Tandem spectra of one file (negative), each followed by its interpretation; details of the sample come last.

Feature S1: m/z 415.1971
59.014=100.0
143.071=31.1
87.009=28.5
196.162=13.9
Tentative composition C20H31O9-. The spectrum may be mixed. Observed at 451 s. Energy setting: 30.
Fragment ions: 59.014 C2H3O2-; 87.009 C3H3O3-; 143.071 C7H11O3-

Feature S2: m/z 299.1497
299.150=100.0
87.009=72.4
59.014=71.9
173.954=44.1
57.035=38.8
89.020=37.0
Tentative composition C15H23O6-. The spectrum may be mixed. Observed at 454 s. Energy setting: 30.
Fragment ions: 57.035 C3H5O-; 59.014 C2H3O2-; 87.009 C3H3O3-; 299.150 C15H23O6- (precursor)

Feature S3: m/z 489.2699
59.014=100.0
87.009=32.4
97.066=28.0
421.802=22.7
Tentative composition C24H41O10-. This scan alone may not settle the call. The spectrum may be mixed. Observed at 451 s. Energy setting: 30.
Fragment ions: 59.014 C2H3O2-; 87.009 C3H3O3-; 97.066 C6H9O-

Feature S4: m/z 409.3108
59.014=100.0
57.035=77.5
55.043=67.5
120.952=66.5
Tentative composition C28H41O2-. Observed at 452 s. Energy setting: 30.
Fragment ions: 57.035 C3H5O-; 59.014 C2H3O2-

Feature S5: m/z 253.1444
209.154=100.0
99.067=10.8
Tentative composition C14H21O4-. The spectrum may be mixed. Observed at 451 s. Energy setting: 30.
Fragment ions: 209.154 C13H21O2- (CO2 lost)

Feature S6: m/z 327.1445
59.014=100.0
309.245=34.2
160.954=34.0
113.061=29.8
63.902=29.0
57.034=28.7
Tentative composition C16H23O7-. The spectrum may be mixed. Observed at 451 s. Energy setting: 30.
Fragment ions: 57.034 C3H5O-; 59.014 C2H3O2-; 113.061 C6H9O2-

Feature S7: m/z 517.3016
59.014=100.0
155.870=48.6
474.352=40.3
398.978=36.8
Tentative composition C26H45O10-. This ion alone may not settle the call. Some main peaks are unassigned, so the spectrum may be mixed. The spectrum may be mixed. Observed at 451 s. Energy setting: 30.

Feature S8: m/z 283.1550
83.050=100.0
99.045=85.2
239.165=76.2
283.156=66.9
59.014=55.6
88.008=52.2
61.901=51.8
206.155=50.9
Tentative composition C15H23O5-. The spectrum may be mixed. Observed at 450 s. Energy setting: 30.
Fragment ions: 59.014 C2H3O2-; 83.050 C5H7O-; 99.045 C5H7O2-; 239.165 C14H23O3- (CO2 lost); 283.156 C15H23O5- (precursor)

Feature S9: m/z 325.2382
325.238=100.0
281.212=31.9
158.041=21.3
Composition C19H33O4-; not identified further. This scan alone may not settle the call. The spectrum may be mixed. Observed at 453 s. Energy setting: 30.
Fragment ions: 281.212 C17H29O3- (C2H4O lost); 325.238 C19H33O4- (precursor)

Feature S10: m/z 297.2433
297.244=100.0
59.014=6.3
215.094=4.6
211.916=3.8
Composition C18H33O3-; not identified further. Observed at 452 s. Energy setting: 30.

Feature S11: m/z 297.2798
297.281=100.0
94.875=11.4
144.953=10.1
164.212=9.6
Tentative composition C19H37O2-. This scan alone may not settle the call. The spectrum may be mixed. Observed at 450 s. Energy setting: 30.

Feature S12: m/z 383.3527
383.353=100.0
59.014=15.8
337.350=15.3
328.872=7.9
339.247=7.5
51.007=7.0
Tentative composition C24H47O3-. The spectrum may be mixed. Observed at 452 s. Energy setting: 30.

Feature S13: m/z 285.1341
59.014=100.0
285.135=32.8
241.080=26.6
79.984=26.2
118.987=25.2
Tentative composition C14H21O6-. The spectrum may be mixed. Observed at 452 s. Energy setting: 30.
Fragment ions: 59.014 C2H3O2-; 285.135 C14H21O6- (precursor)

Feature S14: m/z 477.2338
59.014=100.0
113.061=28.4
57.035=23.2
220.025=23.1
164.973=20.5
Tentative composition C22H37O11-. This scan alone may not settle the call. The spectrum may be mixed. Observed at 453 s. Energy setting: 30.
Fragment ions: 57.035 C3H5O-; 59.014 C2H3O2-; 113.061 C6H9O2-

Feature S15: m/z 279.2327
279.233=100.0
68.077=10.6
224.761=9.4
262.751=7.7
Tentative composition C18H31O2-. This ion alone may not settle the call. Observed at 452 s. Energy setting: 30.

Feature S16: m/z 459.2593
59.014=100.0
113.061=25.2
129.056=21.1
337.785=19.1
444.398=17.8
Tentative composition C23H39O9-. The spectrum may be mixed. Observed at 453 s. Energy setting: 30.
Fragment ions: 59.014 C2H3O2-; 113.061 C6H9O2-; 129.056 C6H9O3-

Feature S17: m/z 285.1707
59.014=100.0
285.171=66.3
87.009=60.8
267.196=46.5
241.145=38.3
Tentative composition C15H25O5-. The spectrum may be mixed. Observed at 451 s. Energy setting: 30.
Fragment ions: 59.014 C2H3O2-; 87.009 C3H3O3-; 241.145 C13H21O4- (C2H4O lost); 285.171 C15H25O5- (precursor)

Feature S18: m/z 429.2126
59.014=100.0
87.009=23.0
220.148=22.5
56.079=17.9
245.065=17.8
Tentative composition C21H33O9-. The spectrum may be mixed. Observed at 451 s. Energy setting: 30.
Fragment ions: 59.014 C2H3O2-; 87.009 C3H3O3-

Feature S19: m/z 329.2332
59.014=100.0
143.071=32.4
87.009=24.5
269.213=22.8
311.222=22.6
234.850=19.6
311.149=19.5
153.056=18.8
Tentative composition C18H33O5-. The spectrum may be mixed. Observed at 452 s. Energy setting: 30.
Fragment ions: 59.014 C2H3O2-; 87.009 C3H3O3-; 143.071 C7H11O3-; 153.056 C8H9O3-; 269.213 C16H29O3- (C2H4O2 lost); 311.222 C18H31O4- (H2O lost)

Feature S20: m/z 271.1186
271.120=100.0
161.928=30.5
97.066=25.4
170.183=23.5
Tentative composition C13H19O6-. This scan alone may not settle the call. Observed at 451 s. Energy setting: 30.

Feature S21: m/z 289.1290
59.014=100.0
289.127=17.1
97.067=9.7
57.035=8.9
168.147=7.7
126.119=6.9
Tentative composition C13H21O7-. The spectrum may be mixed. Observed at 454 s. Energy setting: 30.
Fragment ions: 57.035 C3H5O-; 59.014 C2H3O2-; 97.067 C6H9O-; 289.127 C13H21O7- (precursor)

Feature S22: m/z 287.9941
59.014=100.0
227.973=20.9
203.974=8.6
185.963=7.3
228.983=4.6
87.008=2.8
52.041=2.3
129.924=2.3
Formula candidates: C8H8N3O5P2- (89% of fragment height); C6H11NO8PS- (64% of fragment height). The first would be C8H9N3O5P2 as [M-H]-. Assuming C8H8N3O5P2-: peaks explained: 227.973 C6H4N3O3P2-, 203.974 C4H4N3O3P2-, 59.014 C2H3O2-. Mass differences fit C2H4O2 to 227.973. Observed at 452 s. Energy setting: 30.

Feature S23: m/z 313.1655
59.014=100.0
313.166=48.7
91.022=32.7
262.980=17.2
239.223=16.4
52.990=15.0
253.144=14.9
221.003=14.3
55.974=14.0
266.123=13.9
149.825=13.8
Tentative composition C16H25O6-. This scan alone may not settle the call. The spectrum may be mixed. Observed at 451 s. Energy setting: 30.

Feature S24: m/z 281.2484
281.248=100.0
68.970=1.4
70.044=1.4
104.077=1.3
Tentative composition C18H33O2-. May be an in-source fragment. Observed at 454 s. Energy setting: 30.

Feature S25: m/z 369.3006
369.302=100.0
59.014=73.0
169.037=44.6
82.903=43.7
Composition C22H41O4-; not identified further. The spectrum may be mixed. Observed at 450 s. Energy setting: 30.

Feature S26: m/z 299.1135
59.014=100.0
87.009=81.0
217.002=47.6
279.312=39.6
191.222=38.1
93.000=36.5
Tentative composition C14H19O7-. This scan alone may not settle the call. The spectrum may be mixed. Observed at 451 s. Energy setting: 30.
Fragment ions: 59.014 C2H3O2-; 87.009 C3H3O3-

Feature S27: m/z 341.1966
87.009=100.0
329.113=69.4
Composition C18H29O6-; not identified further. This scan alone may not settle the call. The spectrum may be mixed. Observed at 453 s. Energy setting: 30.
Fragment ions: 87.009 C3H3O3-

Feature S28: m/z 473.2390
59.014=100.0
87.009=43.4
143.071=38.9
Tentative composition C23H37O10-. This ion alone may not settle the call. The spectrum may be mixed. Observed at 450 s. Energy setting: 30.
Fragment ions: 59.014 C2H3O2-; 87.009 C3H3O3-; 143.071 C7H11O3-

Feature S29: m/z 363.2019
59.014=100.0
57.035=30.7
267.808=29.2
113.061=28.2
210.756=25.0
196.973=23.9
Tentative composition C17H31O8-. Observed at 453 s. Energy setting: 30.
Fragment ions: 57.035 C3H5O-; 59.014 C2H3O2-; 113.061 C6H9O2-

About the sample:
Source: Caenorhabditis elegans
Mass spectrometer: Thermo Orbitrap ID-X Tribrid
Method: negative mode lipidomics, C18
Genotype: wild type
Material: whole worms (day 1 adults)
Medium: NGM plates with OP50, 51 mM NaCl
Time: day 1 adult
Sample metadata: sample source: C.Elegans tissue
Dataset: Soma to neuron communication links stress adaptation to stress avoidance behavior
